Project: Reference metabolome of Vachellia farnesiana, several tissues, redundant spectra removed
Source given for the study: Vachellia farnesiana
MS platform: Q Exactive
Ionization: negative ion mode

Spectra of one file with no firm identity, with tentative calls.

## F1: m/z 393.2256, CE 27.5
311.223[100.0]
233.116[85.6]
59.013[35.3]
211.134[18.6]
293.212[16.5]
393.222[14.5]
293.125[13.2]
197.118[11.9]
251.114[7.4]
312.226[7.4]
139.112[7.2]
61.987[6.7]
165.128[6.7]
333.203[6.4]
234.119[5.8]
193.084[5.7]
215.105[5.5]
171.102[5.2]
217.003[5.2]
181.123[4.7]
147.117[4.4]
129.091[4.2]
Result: No formula scored well. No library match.

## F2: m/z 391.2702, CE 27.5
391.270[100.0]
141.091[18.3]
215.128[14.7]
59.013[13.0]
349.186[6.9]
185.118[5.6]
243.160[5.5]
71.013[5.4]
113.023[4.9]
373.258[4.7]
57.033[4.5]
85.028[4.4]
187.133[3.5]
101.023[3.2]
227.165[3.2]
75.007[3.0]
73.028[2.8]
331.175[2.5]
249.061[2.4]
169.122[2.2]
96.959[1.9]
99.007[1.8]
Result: Ion C20H39O7-, likely [M-H]- of C20H40O7; structure open.

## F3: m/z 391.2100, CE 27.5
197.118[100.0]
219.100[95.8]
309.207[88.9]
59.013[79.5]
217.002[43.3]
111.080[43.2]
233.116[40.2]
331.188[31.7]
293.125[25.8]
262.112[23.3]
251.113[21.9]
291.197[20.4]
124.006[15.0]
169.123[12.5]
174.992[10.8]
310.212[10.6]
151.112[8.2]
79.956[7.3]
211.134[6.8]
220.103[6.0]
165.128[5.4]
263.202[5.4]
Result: Losses from the precursor: C2H4O2 to 331.188. Fragments with one fitting formula: 165.128 C11H17O-. No formula scored well. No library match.

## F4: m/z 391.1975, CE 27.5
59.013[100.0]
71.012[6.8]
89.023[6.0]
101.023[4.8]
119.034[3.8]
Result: Best ion formula, uncertain: C18H31O9-. The call may need more than this one scan.

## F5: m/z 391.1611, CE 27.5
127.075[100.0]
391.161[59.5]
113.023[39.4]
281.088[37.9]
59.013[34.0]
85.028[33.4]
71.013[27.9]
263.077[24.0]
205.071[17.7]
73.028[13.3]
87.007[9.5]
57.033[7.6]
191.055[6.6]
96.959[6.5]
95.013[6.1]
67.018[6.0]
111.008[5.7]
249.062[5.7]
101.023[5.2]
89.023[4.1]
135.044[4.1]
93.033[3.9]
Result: Best ion formula, uncertain: C17H27O10-.

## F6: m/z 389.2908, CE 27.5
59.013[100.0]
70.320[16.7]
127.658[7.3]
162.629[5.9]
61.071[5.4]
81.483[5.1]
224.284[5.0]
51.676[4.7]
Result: Ion C21H41O6-, likely [M-H]- of C21H42O6; structure open.

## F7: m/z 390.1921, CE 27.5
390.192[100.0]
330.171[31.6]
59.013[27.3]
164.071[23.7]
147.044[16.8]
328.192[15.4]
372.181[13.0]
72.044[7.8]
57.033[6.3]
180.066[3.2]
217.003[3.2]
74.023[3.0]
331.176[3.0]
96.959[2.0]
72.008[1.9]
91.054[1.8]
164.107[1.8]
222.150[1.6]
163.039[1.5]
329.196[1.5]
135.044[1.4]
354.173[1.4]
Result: Composition C21H28NO6-; not identified further.

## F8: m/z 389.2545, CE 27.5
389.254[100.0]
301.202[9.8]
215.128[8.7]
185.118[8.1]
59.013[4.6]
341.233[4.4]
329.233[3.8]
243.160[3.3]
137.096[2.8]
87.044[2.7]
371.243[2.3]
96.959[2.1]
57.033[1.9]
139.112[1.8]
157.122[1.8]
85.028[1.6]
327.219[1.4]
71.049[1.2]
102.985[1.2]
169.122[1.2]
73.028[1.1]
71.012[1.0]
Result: Losses from the precursor: H2O to 371.243, C2H4O2 to 329.233. No formula scored well. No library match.

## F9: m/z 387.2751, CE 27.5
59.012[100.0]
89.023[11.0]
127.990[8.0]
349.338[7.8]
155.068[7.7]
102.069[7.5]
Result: Ion C21H39O6-, likely [M-H]- of C21H40O6; structure open.

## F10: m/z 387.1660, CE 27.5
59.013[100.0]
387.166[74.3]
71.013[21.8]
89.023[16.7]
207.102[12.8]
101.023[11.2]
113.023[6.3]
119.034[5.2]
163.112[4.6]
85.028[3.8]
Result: Best ion formula, uncertain: C18H27O9-. The call may need more than this one scan.

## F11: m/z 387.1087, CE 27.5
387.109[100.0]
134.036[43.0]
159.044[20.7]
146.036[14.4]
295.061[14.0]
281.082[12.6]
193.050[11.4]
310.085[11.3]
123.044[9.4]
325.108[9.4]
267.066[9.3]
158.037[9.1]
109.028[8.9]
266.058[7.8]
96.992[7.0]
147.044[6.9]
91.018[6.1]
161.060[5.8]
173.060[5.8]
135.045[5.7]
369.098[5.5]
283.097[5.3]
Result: Losses from the precursor: H2O to 369.098. No formula scored well. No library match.

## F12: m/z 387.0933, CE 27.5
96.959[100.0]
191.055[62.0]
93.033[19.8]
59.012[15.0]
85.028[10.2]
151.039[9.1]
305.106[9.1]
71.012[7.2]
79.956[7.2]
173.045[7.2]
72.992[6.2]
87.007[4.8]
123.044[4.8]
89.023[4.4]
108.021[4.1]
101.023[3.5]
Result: Best ion formula, uncertain: C16H19O11-.

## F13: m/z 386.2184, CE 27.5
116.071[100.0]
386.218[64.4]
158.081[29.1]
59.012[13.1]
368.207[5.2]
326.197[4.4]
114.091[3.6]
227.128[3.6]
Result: Best ion formula, uncertain: C19H32NO7-.

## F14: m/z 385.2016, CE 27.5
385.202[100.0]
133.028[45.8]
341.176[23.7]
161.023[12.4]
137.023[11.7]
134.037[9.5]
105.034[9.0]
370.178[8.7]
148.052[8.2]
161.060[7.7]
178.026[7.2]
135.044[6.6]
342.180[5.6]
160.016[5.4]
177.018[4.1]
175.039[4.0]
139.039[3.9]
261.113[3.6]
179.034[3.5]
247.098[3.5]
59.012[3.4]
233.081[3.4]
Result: Ion C23H29O5-, likely [M-H]- of C23H30O5; structure open.

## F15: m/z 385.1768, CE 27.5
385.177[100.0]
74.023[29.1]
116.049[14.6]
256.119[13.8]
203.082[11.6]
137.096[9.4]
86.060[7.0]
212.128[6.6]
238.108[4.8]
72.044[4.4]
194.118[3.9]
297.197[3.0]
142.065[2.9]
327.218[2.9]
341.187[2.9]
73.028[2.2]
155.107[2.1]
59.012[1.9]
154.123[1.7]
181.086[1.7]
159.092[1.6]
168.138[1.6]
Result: Ion C21H25N2O5-, likely [M-H]- of C21H26N2O5; structure open.
